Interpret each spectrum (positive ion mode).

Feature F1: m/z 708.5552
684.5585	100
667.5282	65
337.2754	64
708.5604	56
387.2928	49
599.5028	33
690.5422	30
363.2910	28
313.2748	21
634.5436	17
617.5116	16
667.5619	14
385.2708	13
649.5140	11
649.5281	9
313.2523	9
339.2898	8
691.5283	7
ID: Ion formula probably C45H74NO5+. Class: Glycerolipids. It comes off at 436 s.
Peak assignments: m/z 313.2523 C22H33O+ | m/z 313.2748 C19H37O3+ | m/z 337.2754 C21H37O3+ | m/z 339.2898 C21H39O3+ | m/z 363.2910 C23H39O3+ | m/z 387.2928 C28H37N+• | m/z 599.5028 C39H67O4+ | m/z 617.5116 C39H69O5+ (C6H5N lost) | m/z 667.5282 C43H71O5+ (C2H3N lost) | m/z 690.5422 C45H72NO4+ (H2O lost) | m/z 691.5283 C45H71O5+ (NH3 lost) | m/z 708.5604 precursor

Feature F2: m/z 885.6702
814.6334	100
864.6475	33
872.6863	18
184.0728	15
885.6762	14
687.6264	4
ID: Ion formula probably C49H94N2O9P+. It comes off at 447 s.
Peak assignments: m/z 184.0728 C5H15NO4P+ | m/z 814.6334 C46H89NO8P+ (C3H5NO lost) | m/z 885.6762 precursor

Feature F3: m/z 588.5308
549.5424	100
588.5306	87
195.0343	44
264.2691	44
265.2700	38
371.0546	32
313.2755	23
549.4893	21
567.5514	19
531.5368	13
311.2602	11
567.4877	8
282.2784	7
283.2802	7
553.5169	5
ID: Ion formula probably C36H71NNaO3+. A better scan would help confirm this. Some main peaks are unassigned, so the spectrum may be mixed. It comes off at 448 s.

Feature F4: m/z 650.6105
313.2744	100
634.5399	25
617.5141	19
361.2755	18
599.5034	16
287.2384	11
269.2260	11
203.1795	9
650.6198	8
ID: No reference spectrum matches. Candidate ion formulas, none certain: C41H80NO4+ (score 0.43, explains 54%). It comes off at 451 s.

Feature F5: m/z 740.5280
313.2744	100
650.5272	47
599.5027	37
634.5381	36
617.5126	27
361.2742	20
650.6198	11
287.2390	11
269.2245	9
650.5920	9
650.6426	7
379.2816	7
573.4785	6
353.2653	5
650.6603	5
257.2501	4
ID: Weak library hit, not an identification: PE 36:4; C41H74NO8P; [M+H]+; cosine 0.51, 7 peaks. No formula scored well. It comes off at 451 s.

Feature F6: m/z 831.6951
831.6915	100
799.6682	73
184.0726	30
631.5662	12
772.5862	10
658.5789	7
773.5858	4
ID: Ion formula probably C47H96N2O7P+. Another ion of the same compound would help confirm this. It comes off at 452 s.
Peak assignments: m/z 184.0726 C5H15NO4P+ | m/z 799.6682 C46H92N2O6P+ (CH4O lost) | m/z 831.6915 precursor

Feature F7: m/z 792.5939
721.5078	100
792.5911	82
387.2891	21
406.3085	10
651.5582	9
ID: Ion formula probably C46H83NO7P+. Class: Glycerophospholipids. A better scan would help confirm this. It comes off at 454 s.
Peak assignments: m/z 387.2891 C25H39O3+ | m/z 721.5078 C41H72NO7P+• | m/z 792.5911 precursor

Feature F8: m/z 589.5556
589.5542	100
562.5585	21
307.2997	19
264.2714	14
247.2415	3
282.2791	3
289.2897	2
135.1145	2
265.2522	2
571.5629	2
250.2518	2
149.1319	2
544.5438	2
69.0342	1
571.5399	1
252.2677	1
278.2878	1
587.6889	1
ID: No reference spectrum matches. No formula scored well. Small ions: 149.1319 C11H17+, 69.0342 C4H5O+. It comes off at 463 s.

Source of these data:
Species: Rattus norvegicus
Preparation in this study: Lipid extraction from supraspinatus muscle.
Sample metadata: time: 30 days after surgery; setting: right shoulder; health: rotator cuff tear; material: supraspinatus muscle
Project: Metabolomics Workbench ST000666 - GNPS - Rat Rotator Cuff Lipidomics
